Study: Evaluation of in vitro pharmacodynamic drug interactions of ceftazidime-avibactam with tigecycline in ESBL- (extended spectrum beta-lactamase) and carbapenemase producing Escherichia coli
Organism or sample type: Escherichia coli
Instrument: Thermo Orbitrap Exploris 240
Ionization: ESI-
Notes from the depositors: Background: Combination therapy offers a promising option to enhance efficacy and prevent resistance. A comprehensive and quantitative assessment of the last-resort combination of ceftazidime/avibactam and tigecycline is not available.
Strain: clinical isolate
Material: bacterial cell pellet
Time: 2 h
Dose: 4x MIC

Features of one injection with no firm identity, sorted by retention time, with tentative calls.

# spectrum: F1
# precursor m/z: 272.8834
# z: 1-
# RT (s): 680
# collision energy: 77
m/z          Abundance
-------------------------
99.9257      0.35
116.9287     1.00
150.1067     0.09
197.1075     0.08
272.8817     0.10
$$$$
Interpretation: Reads as inorganic or metal-containing ion. Estimated probability 0.65.

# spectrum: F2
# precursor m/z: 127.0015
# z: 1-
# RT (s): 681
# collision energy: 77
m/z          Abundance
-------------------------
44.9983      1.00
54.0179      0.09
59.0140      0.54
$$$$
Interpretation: Probably not a sample metabolite as such: salt cluster ion, C3H4O4Na-. This scan alone may not settle the call. Estimated probability 0.94.

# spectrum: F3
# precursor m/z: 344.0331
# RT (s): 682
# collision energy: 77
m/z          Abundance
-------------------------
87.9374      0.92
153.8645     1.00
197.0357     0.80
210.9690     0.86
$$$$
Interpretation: Reads as inorganic or metal-containing ion. Estimated probability 0.65.

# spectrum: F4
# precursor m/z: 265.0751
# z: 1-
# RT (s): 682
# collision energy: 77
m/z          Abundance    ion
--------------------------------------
59.0140      1.00         C2H3O2-
72.0673      0.21
131.0996     0.23
134.0496     0.21
$$$$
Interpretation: Best ion formula, uncertain: C10H17O6S-. This scan alone may not settle the call. Estimated probability 0.86.

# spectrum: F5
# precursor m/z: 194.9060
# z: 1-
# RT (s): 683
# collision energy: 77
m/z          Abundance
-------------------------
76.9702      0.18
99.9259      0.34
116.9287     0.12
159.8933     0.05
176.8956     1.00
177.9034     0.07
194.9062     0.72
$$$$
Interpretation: Reads as inorganic or metal-containing ion. Estimated probability 0.80.

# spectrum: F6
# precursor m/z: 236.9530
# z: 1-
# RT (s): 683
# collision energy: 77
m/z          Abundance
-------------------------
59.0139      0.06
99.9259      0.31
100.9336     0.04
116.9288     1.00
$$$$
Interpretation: Reads as inorganic or metal-containing ion. This scan alone may not settle the call. Estimated probability 0.78.

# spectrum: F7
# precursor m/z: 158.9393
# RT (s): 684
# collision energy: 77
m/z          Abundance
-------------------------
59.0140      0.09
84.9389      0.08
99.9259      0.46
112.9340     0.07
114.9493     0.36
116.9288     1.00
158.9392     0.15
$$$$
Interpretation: Reads as inorganic or metal-containing ion. Estimated probability 0.80.

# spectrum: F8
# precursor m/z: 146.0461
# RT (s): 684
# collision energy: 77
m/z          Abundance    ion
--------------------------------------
102.0562     1.00         C4H8NO2- loss of CO2
128.0357     0.41         C5H6NO3- loss of H2O
146.0461     0.26         precursor
$$$$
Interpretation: [M-H]- of C5H9NO4, probably glutamic acid, NC(CCC(=O)O)C(=O)O. Estimated probability 0.90.
Possible structures for C5H9NO4 [M-H]- (probability): glutamic acid, NC(CCC(=O)O)C(=O)O 0.90; not listed 0.10

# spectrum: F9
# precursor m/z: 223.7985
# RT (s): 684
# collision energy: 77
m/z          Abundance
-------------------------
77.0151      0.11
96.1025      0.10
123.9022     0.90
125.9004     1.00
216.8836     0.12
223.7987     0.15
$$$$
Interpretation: Reads as inorganic or metal-containing ion. Estimated probability 0.65.

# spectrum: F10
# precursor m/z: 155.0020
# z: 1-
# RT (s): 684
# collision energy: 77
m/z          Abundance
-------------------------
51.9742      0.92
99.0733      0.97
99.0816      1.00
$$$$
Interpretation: Best ion formula, uncertain: C3H7O5S-. This scan alone may not settle the call. Much of the strong signal is not assigned to this ion.

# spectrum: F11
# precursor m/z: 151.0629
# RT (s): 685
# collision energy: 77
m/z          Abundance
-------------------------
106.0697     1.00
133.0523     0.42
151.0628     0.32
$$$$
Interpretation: Best ion formula, uncertain: C6H7N4O-. This scan alone may not settle the call. Much of the strong signal is not assigned to this ion.

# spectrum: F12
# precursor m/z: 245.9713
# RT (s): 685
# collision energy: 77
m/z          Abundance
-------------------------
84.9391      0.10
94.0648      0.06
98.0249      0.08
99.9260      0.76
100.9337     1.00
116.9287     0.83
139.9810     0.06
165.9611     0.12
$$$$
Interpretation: Reads as inorganic or metal-containing ion. Estimated probability 0.80.

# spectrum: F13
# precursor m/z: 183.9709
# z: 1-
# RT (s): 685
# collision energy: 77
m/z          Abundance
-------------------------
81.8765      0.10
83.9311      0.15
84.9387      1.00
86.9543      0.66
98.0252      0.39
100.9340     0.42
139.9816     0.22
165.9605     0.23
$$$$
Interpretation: Reads as inorganic or metal-containing ion. Estimated probability 0.80.

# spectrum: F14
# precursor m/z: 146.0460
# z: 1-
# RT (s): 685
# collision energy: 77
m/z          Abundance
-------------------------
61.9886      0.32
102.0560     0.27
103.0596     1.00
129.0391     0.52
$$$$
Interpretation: Composition C5H8NO4-; not identified further. Much of the strong signal is not assigned to this ion.

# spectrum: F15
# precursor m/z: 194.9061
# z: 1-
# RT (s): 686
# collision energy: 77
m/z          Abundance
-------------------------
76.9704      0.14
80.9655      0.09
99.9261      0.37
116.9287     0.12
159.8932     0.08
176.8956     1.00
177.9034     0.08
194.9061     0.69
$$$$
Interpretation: Reads as inorganic or metal-containing ion. Estimated probability 0.80.
